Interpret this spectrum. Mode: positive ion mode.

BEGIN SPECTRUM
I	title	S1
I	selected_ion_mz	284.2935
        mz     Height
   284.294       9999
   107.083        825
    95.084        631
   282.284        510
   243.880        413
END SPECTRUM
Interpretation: Ion formula probably C18H38NO+. Retention time: 10.7 min.

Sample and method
Mass spectrometer: maXis
Study design: Standards and controls accompanying a study of the metabolome of Belizean sediment. The runs include pure compound standards, a resin blank and sediment extracts made with different solvents.
Run type: standard
Material: torsemide
Method: maXis
Dataset: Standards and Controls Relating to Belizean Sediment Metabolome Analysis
